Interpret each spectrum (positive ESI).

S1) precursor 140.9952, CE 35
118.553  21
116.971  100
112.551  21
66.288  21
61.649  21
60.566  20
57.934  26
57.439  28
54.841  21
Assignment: Likely inorganic or metal-containing ion. This scan alone may not settle the call. Estimated probability 0.78. RT = 14.8 min

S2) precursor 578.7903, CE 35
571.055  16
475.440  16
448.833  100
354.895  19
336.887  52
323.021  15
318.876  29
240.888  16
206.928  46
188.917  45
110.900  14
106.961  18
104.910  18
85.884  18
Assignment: Likely inorganic or metal-containing ion. Estimated probability 0.65. RT = 13.7 min

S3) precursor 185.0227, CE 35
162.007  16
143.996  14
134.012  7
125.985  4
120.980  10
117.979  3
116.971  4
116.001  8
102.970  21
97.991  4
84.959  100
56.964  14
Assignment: Likely calcium adduct ion: CaC5H9N2O3+. Estimated probability 0.93. RT = 13.6 min

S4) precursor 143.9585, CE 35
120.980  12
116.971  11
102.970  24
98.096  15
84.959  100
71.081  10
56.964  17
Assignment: Likely inorganic or metal-containing ion. Estimated probability 0.80. The spectrum may be mixed. RT = 14.8 min

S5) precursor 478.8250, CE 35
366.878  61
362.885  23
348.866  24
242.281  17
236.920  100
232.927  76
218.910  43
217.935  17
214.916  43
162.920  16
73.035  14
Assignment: Likely inorganic or metal-containing ion. Estimated probability 0.65. RT = 13.6 min

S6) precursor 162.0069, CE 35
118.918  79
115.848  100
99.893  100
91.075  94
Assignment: Likely inorganic or metal-containing ion. Estimated probability 0.65. RT = 13.8 min

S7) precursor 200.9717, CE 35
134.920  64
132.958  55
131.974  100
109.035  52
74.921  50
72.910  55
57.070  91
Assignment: Likely inorganic or metal-containing ion. Estimated probability 0.65. The spectrum may be mixed. RT = 14.5 min

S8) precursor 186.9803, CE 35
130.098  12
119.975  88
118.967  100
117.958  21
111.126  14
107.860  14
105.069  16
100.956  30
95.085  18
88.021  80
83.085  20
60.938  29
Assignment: Likely inorganic or metal-containing ion. Estimated probability 0.80. The spectrum may be mixed. RT = 14.8 min

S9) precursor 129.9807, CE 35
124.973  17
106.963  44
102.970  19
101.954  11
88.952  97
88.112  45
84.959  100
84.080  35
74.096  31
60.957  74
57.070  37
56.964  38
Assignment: Likely inorganic or metal-containing ion. Estimated probability 0.80. The spectrum may be mixed. RT = 14.3 min

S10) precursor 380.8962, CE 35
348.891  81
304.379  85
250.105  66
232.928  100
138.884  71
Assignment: Likely inorganic or metal-containing ion. Estimated probability 0.65. RT = 13.6 min

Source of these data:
Sample origin: Homo sapiens
Instrument: Obitrap ID-X Tribrid
Method: HILIC, positive ESI, metabolomics
Time: 219 days post-mortem
Material: tibial bone
Decomposition stage: Skeletonised
Clinical group: deceased body donor
Study: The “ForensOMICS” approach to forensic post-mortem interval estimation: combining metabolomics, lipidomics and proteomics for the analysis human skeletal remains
